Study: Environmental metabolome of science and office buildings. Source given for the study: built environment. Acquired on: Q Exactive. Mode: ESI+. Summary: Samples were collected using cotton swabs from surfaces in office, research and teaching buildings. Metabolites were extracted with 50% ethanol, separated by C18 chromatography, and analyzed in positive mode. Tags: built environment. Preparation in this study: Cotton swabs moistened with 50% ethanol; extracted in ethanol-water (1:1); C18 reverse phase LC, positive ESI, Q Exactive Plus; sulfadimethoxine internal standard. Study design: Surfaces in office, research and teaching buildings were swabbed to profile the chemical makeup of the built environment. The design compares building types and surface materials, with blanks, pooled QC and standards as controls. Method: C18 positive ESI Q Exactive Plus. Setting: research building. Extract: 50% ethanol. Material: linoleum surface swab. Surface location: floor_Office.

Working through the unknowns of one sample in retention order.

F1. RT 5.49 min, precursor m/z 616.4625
(57.0338, 71) C3H5O+, (59.0493, 1000) C3H7O+, (89.0596, 650) C4H9O2+, (115.0752, 65) C6H11O2+, (117.0908, 450) C6H13O2+, (125.0960, 79) C8H13O+, (133.0857, 482) C6H13O3+, (175.1328, 207) C9H19O3+, (177.1121, 116) C8H17O4+, (195.1221, 70) C8H19O5+, (227.1276, 86) C12H19O4+, (239.1485, 79) C10H23O6+, (283.1748, 120) C12H27O7+, (415.2530, 136) C18H39O10+
-> Ion formula probably C30H66NO11+. Another ion of the same compound would help confirm this. (p = 0.88)

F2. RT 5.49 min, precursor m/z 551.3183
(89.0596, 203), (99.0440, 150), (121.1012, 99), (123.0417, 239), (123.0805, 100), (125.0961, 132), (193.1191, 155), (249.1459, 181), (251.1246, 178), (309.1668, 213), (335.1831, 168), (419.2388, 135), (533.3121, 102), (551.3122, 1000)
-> Formula candidates: C28H48NaO9+, score 0.09. Small ions: 125.0961 C8H13O+, 123.0805 C8H11O+, 121.1012 C9H13+, 99.0440 C5H7O2+, 89.0596 C4H9O2+. Often a marker: 89.0596 (polyethylene glycol unit); isomers are possible.

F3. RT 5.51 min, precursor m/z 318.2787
(57.0701, 42) C4H9+, (71.0491, 79) C4H7O+, (71.0855, 54) C5H11+, (81.0698, 72) C6H9+, (83.0853, 41) C6H11+, (91.0541, 80) C7H7+, (95.0854, 97) C7H11+, (109.1010, 57) C8H13+, (136.1119, 90) C9H14N+, (183.1741, 1000) C12H23O+, (184.1777, 50), (318.2785, 390) precursor
-> Likely formula C21H36NO ([M]+, ion C21H36NO+). (p = 0.78).
Possible structures for C21H36NO [M]+ (probability): CCCCCCCCC(=O)CCC[N+](C)(C)Cc1ccccc1 (in silico) 13%; something else 87%

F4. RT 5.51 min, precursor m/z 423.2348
(67.0543, 31) C5H7+, (81.0697, 34) C6H9+, (83.0854, 41) C6H11+, (89.0595, 150) C4H9O2+, (95.0856, 38) C7H11+, (97.1011, 34) C7H13+, (109.1011, 54) C8H13+, (133.0858, 88) C6H13O3+, (169.1585, 38) C11H21O+, (195.0988, 134) C9H16NaO3+, (229.1425, 32) C12H21O4+, (239.1487, 82) C10H23O6+, (251.1246, 94) C12H20NaO4+, (423.2338, 1000) precursor
-> Likely formula C21H36O7 ([M+Na]+, ion C21H36NaO7+). (p = 0.85)

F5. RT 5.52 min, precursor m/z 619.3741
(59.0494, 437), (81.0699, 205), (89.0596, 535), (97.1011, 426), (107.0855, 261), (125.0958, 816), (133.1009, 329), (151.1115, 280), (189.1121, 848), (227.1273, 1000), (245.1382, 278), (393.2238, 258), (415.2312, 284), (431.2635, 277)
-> Small ions: 151.1115 C10H15O+, 133.1009 C10H13+, 125.0958 C8H13O+, 107.0855 C8H11+, 97.1011 C7H13+, 89.0596 C4H9O2+, 81.0699 C6H9+, 59.0494 C3H7O+. Often a marker: 89.0596 (polyethylene glycol unit); isomers are possible.

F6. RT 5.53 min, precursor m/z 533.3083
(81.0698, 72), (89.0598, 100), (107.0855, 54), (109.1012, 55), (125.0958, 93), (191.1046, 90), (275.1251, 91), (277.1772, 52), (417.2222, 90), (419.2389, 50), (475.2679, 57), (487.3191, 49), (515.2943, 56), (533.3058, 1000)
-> Formula candidates: C28H46NaO8+, score 0.39. Small ions: 125.0958 C8H13O+, 109.1012 C8H13+, 107.0855 C8H11+, 89.0598 C4H9O2+, 81.0698 C6H9+. Often a marker: 89.0598 (polyethylene glycol unit); isomers are possible.

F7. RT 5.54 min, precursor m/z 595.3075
(81.0698, 33) C6H9+, (97.1011, 66) C7H13+, (107.0853, 43) C8H11+, (123.0803, 44) C8H11O+, (125.0960, 100) C8H13O+, (163.1113, 49) C11H15O+, (189.1118, 66) C9H17O4+, (209.0782, 315) C9H14NaO4+, (227.1275, 86) C12H19O4+, (293.1720, 36) C15H26NaO4+, (407.2014, 152), (409.2187, 137) C20H34NaO7+, (435.1963, 68), (595.3054, 1000) precursor
-> Ion formula probably C29H48NaO11+. Another ion of the same compound would help confirm this. (p = 0.73)

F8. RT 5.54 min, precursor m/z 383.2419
(59.0493, 64) C3H7O+, (67.0543, 584) C5H7+, (71.0491, 63) C4H7O+, (81.0698, 93) C6H9+, (83.0853, 81) C6H11+, (89.0596, 73), (91.0544, 57) C7H7+, (95.0853, 105) C7H11+, (99.0438, 56) C5H7O2+, (109.1011, 1000) C8H13+, (119.0853, 85) C9H11+, (155.1065, 95) C9H15O2+, (173.1170, 326) C9H17O3+, (383.2422, 442) precursor
-> Ion formula probably C21H35O6+. Another ion of the same compound would help confirm this. (p = 0.71)
